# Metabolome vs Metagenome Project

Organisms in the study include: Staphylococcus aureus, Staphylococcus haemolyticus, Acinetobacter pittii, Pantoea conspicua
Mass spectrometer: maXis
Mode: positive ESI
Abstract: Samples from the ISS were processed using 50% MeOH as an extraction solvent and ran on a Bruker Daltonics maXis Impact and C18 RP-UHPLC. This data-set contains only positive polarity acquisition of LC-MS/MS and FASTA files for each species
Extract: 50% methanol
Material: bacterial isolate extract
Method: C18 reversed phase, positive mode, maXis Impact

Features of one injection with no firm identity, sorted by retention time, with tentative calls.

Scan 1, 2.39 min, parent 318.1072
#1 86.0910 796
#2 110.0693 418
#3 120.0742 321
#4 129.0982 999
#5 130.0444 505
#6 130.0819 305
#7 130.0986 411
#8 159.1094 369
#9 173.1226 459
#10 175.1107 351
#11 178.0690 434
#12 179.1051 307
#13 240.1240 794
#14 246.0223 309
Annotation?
Unknown.

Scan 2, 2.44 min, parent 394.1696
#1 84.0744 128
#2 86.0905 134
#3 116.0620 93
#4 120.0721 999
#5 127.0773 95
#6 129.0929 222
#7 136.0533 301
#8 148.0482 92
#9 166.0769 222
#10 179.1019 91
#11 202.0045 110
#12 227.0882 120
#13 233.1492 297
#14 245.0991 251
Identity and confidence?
Unassigned.

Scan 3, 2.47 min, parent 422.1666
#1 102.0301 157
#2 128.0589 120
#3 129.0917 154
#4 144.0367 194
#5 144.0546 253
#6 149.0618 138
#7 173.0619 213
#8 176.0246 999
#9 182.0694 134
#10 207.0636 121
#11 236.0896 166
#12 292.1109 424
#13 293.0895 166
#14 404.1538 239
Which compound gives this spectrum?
Mass differences fit H2O to 404.1538. Low-mass fragments fit 129.0917 C7H13O2+.

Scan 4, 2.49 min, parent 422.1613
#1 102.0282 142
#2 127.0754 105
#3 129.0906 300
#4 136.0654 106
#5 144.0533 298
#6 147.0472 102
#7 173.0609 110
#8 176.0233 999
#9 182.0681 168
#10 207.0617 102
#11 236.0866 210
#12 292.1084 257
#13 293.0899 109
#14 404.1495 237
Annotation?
Mass differences fit H2O to 404.1495. Low-mass fragments fit 127.0754 C7H11O2+.

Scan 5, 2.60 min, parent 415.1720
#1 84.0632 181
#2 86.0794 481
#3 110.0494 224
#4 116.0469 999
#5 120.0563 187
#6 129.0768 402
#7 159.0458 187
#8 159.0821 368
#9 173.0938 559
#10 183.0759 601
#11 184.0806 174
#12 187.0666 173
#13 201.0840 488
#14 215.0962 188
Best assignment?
Unassigned.

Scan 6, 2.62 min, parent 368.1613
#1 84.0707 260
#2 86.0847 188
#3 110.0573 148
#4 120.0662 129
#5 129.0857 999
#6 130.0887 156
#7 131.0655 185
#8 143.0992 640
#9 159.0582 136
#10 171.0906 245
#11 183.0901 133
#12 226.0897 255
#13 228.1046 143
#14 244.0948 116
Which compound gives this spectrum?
Low-mass fragments fit 120.0662 C4H10NO3+.

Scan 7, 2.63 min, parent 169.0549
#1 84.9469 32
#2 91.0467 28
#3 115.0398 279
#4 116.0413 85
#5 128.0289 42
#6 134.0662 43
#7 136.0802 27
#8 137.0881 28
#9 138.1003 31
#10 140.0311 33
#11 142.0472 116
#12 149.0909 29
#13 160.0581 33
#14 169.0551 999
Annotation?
Unassigned.

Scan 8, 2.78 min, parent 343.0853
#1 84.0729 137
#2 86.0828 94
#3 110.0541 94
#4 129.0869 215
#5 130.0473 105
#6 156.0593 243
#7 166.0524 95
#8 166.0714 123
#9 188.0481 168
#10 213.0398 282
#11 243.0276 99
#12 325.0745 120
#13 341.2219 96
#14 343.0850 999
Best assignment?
Mass differences fit H2O to 325.0745.

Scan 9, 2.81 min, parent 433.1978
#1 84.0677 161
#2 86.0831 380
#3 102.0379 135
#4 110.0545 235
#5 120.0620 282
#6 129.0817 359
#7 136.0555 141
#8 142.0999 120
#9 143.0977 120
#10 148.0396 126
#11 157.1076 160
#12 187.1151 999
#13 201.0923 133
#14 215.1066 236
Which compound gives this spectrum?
Low-mass fragments fit 157.1076 C6H13N4O+.

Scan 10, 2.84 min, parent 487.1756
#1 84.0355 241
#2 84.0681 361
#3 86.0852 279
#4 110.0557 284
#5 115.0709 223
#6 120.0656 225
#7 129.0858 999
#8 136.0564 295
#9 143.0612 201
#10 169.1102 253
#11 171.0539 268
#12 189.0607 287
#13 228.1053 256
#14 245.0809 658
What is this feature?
Low-mass fragments fit 120.0656 C4H10NO3+.

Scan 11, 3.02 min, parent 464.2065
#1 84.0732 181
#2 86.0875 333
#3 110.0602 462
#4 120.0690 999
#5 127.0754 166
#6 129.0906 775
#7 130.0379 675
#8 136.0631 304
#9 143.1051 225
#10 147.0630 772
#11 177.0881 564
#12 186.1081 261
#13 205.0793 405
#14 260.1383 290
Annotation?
Low-mass fragments fit 127.0754 C7H11O2+, 110.0602 C6H8NO+.

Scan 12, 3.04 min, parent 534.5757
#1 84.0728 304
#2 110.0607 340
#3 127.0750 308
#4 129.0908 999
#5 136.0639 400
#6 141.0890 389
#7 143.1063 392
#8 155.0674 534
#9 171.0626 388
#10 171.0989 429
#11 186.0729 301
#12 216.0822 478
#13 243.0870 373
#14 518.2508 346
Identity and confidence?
Low-mass fragments fit 110.0607 C6H8NO+.

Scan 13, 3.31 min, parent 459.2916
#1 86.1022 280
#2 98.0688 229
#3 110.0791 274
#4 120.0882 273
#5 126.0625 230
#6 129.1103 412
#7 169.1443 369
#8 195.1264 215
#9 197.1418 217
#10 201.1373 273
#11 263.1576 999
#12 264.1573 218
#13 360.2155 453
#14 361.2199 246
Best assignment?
Low-mass fragments fit 169.1443 C8H17N4+.

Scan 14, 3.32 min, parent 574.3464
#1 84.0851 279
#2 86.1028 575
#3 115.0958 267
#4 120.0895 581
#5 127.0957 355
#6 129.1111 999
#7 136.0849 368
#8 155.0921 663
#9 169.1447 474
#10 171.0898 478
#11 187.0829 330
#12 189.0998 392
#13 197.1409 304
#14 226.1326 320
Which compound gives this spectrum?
Low-mass fragments fit 155.0921 C6H11N4O+.

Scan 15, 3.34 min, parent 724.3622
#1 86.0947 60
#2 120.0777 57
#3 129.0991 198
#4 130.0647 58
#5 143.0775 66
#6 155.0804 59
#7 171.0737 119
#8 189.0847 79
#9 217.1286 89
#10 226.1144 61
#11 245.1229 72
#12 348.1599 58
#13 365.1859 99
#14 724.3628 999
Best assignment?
Low-mass fragments fit 130.0647 C9H8N+. Often a marker: 130.0647 (indole methylene); isomers are possible.

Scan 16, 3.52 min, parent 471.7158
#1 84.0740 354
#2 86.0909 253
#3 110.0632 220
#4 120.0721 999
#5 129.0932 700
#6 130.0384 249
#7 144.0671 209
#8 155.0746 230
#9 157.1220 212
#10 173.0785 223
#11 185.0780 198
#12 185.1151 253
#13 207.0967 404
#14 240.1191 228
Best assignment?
No annotation.

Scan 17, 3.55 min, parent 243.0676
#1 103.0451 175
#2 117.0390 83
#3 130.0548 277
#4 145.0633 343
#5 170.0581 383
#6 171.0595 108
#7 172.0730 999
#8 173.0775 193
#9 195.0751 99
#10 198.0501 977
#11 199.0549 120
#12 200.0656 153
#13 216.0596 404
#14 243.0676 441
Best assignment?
No confident match or formula.

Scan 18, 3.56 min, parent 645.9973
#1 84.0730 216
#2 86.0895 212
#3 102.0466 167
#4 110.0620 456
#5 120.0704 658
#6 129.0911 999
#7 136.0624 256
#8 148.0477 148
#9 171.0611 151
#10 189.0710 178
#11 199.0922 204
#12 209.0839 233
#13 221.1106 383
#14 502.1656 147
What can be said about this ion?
Low-mass fragments fit 129.0911 C7H13O2+.

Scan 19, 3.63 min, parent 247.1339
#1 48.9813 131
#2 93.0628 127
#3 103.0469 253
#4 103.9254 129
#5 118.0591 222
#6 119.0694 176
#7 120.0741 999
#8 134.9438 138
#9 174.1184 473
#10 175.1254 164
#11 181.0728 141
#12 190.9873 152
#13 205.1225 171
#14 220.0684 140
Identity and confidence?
Mass differences fit C2H2O to 205.1225. Low-mass fragments fit 119.0694 C5H11O3+.

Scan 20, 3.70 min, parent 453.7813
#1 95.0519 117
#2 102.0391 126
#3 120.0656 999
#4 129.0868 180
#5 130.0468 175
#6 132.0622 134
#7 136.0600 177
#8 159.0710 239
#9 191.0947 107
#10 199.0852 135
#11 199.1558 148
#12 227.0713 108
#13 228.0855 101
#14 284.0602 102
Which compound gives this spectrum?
Low-mass fragments fit 120.0656 C4H10NO3+.

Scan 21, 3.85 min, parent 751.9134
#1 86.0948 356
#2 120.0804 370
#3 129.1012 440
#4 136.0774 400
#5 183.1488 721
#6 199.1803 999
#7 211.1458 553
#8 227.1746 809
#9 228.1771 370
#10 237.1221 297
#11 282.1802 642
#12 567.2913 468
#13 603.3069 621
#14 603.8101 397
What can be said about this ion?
Low-mass fragments fit 120.0804 C8H10N+. Often a marker: 120.0804 (phenylalanine immonium); isomers are possible.

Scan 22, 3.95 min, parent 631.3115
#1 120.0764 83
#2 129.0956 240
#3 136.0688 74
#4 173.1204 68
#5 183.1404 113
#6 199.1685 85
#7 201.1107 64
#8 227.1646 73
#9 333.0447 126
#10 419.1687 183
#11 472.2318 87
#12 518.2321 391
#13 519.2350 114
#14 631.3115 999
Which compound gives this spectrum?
No confident match or formula.

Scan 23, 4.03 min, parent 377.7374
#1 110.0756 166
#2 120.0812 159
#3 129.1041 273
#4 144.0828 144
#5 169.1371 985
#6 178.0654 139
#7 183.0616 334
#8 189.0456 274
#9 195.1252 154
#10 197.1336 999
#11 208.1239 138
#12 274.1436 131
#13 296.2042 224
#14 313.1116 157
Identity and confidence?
Low-mass fragments fit 120.0812 C8H10N+. Often a marker: 120.0812 (phenylalanine immonium); isomers are possible.

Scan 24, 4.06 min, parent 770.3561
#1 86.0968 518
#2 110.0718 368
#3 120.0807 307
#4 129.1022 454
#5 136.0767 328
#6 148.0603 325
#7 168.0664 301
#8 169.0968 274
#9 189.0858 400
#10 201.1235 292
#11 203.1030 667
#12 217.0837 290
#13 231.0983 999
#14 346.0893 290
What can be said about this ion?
Low-mass fragments fit 120.0807 C8H10N+, 86.0968 C5H12N+. Often a marker: 120.0807 (phenylalanine immonium), 86.0968 (leucine or isoleucine immonium); isomers are possible.

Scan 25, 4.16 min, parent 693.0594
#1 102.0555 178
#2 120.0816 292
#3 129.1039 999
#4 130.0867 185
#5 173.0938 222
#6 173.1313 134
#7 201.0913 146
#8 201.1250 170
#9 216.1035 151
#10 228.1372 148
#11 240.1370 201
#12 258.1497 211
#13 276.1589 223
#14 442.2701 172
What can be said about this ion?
Low-mass fragments fit 130.0867 C6H12NO2+, 120.0816 C8H10N+, 102.0555 C4H8NO2+. Often a marker: 120.0816 (phenylalanine immonium); isomers are possible.

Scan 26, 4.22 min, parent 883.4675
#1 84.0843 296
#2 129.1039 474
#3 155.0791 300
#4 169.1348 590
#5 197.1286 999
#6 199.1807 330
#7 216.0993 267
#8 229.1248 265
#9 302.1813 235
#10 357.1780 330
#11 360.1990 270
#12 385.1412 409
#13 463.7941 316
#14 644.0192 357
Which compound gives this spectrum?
Not annotated.

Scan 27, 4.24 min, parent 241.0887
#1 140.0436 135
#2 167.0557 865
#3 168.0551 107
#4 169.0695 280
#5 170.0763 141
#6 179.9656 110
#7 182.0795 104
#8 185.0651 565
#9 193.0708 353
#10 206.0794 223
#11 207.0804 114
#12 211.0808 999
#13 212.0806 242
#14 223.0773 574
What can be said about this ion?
Mass differences fit H2O to 223.0773.

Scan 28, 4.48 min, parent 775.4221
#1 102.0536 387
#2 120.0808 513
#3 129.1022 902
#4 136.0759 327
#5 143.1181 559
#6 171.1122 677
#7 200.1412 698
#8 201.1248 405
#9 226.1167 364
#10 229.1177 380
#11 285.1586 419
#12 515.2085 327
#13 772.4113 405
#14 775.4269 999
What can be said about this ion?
Low-mass fragments fit 143.1181 C7H15N2O+, 136.0759 C8H10NO+, 120.0808 C8H10N+. Often a marker: 136.0759 (tyrosine immonium), 120.0808 (phenylalanine immonium); isomers are possible.

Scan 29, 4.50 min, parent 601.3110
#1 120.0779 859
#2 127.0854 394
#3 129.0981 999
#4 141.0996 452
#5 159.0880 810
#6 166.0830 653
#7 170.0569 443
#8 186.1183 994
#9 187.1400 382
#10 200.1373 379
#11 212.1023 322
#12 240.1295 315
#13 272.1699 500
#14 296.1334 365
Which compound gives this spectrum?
Unknown.
